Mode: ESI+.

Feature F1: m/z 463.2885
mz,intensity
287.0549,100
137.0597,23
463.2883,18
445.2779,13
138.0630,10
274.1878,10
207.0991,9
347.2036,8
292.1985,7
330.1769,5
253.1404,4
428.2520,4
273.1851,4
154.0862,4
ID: Ion formula probably C26H40NO6+. The selected precursor is its M+1 isotope peak. Elutes at 5.8 min.

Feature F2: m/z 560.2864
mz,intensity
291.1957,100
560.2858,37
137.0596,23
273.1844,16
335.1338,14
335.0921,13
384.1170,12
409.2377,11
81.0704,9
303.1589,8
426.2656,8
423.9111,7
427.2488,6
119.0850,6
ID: Fragments with one fitting formula: 119.0850 C9H11+, 81.0704 C6H9+. No confident formula. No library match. Elutes at 6.1 min.

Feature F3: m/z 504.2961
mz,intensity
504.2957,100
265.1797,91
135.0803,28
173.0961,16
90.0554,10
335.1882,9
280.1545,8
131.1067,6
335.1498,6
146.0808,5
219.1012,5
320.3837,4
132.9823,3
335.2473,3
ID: Ranked ion formulas (unconfirmed): C28H42NO7+, score 0.73. Assuming C28H42NO7+: fragments: 335.1498 C18H23O6+, 280.1545 C15H22NO4+, 265.1797 C16H25O3+, 219.1012 C13H15O3+, 173.0961 C12H13O+, 135.0803 C9H11O+, 131.1067 C7H15O2+. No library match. Elutes at 6.3 min.

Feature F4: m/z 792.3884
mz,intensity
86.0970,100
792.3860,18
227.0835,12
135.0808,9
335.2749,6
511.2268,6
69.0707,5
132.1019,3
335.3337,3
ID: Fragments with one fitting formula: 135.0808 C9H11O+, 86.0970 C5H12N+. No confident formula. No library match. Elutes at 7.3 min.

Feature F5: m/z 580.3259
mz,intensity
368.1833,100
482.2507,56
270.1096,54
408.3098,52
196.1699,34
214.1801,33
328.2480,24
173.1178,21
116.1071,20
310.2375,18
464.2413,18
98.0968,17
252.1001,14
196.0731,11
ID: Fragments with one fitting formula: 173.1178 C9H17O3+, 116.1071 C6H14NO+, 98.0968 C6H12N+. Ranked ion formulas (unconfirmed): C27H51NO10P+, score 0.49. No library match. Elutes at 7.3 min.

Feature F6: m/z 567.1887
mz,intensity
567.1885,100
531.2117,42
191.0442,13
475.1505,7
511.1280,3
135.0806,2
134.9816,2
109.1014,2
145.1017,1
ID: Losses from the precursor: HCl to 531.2117. Fragments with one fitting formula: 135.0806 C9H11O+. No confident formula. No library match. Elutes at 7.7 min.

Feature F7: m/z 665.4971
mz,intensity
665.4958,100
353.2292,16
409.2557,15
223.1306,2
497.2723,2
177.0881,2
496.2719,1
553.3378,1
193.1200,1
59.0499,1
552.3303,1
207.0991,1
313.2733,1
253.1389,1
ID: Ion formula probably C37H70NaO8+. Elutes at 7.7 min.
Peak formulas, by exact mass: 59.0499 C3H7O+; 177.0881 C9H14NaO2+; 193.1200 C10H18NaO2+; 207.0991 C10H16NaO3+; 223.1306 C11H20NaO3+; 313.2733 C19H37O3+; 353.2292 C18H34NaO5+; 409.2557 C21H38NaO6+; 665.4958 precursor

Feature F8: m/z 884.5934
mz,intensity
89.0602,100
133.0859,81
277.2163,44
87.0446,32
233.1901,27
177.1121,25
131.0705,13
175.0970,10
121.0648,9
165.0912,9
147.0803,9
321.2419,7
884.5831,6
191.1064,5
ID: Tentatively CC(C)(C)CC(C)(C)c1ccc(OCCOCCOCCOCCOCCOCCOCCOCCOCCOCCOCCOCCOCCOCCOCCO)cc1 (C44H82O16, [M+NH4]+). Elutes at 8.1 min.
Chance of each structure for C44H82O16 [M+NH4]+: CC(C)(C)CC(C)(C)c1ccc(OCCOCCOCCOCCOCCOCCOCCOCCOCCOCCOCCOCCOCCOCCOCCO)cc1 (0.56); none of these (0.44)
Peak formulas, by exact mass: 87.0446 C4H7O2+; 89.0602 C4H9O2+; 121.0648 C8H9O+; 131.0705 C6H11O3+; 133.0859 C6H13O3+; 147.0803 C10H11O+; 165.0912 C10H13O2+; 175.0970 C8H15O4+; 177.1121 C8H17O4+; 191.1064 C12H15O2+; 233.1901 C16H25O+; 277.2163 C18H29O2+; 321.2419 C20H33O3+

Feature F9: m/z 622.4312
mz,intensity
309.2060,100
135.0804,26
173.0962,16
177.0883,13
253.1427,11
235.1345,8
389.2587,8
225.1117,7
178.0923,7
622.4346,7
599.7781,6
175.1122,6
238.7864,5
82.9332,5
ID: Likely formula C35H56O8 ([M+NH4]+, ion C35H60NO8+). Elutes at 8.3 min.
Peak formulas, by exact mass: 135.0804 C9H11O+; 173.0962 C12H13O+; 175.1122 C12H15O+; 225.1117 C12H17O4+; 253.1427 C14H21O4+; 309.2060 C18H29O4+; 622.4346 precursor

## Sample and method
Species: Silybum marianum
Instrument: Orbitrap Fusion
Setting: botanical garden, adult live plants
Material: leaf
Project: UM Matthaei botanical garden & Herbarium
Tags: Plant peptides
